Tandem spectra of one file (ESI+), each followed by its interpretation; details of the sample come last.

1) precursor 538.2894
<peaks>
479.215=1.000 (C23H37NaO7P+ (loss of C3H9N))
104.106=0.925 (C5H14NO+)
146.980=0.354 (C2H5NaO4P+)
480.218=0.237
538.292=0.172 (precursor)
325.196=0.130
333.238=0.128
164.985=0.121
221.020=0.121
161.157=0.112
402.074=0.112
226.953=0.111
150.123=0.104
173.083=0.104
155.062=0.100
162.081=0.100
411.188=0.100
186.126=0.098
392.112=0.098
531.222=0.098
356.213=0.096
94.130=0.095
</peaks>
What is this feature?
Tentatively the lipid LPC 18:4 (C26H46NO7P, [M+Na]+). Confidence 0.58. RT 336 s.

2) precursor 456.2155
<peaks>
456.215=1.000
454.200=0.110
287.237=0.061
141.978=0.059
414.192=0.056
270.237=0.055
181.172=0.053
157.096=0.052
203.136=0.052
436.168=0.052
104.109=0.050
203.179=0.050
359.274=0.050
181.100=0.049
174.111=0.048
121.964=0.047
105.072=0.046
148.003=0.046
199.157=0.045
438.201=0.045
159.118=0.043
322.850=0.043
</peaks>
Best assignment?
Ion formula probably C22H35NO7P+. May be an in-source fragment. RT 388 s.

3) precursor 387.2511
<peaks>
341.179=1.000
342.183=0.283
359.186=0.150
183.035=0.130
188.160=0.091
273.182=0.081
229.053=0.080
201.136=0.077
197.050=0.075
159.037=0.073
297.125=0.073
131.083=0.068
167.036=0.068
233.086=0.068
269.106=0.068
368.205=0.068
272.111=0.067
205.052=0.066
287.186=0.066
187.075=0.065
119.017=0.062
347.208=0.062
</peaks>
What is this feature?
Ion formula probably C22H36NaO4+. Some main peaks are unassigned, so the spectrum may be mixed. RT 448 s.

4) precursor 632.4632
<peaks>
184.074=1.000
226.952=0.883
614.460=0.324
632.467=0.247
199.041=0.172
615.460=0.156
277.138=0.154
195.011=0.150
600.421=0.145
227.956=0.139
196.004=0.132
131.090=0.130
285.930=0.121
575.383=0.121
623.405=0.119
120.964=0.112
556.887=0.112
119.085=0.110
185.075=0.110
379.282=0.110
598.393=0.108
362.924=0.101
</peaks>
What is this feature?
Likely the lipid PC O-26:2 (C34H66NO7P, [M+H]+). RT 525 s.

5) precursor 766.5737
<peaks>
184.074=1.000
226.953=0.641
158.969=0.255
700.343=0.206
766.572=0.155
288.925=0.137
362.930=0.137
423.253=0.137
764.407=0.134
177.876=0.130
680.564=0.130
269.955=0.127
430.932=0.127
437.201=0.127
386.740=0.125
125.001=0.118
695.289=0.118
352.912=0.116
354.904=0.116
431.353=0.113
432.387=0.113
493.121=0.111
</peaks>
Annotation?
Ion formula probably C44H81NO7P+. Some main peaks are unassigned, so the spectrum may be mixed. RT 548 s.

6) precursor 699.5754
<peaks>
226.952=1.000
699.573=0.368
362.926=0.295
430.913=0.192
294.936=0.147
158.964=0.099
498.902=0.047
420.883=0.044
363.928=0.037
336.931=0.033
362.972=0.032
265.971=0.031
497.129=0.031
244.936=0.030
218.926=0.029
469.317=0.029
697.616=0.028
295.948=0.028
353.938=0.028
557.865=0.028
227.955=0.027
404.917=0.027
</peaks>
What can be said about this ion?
Reads as inorganic or metal-containing ion. A better scan would help confirm this. Confidence 0.60. RT 715 s.

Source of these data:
Organism listed for the study: Scleractinia
Mass spectrometer: maXis
Preparation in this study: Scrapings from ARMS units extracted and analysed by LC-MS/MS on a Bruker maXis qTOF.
Sample metadata: setting: coral reef with pH gradient, Papua New Guinea; material: ARMS unit scrapings; method: maXis qTOF LC-MS
Data set: Papua New Guinea pH gradient ARMS
Repository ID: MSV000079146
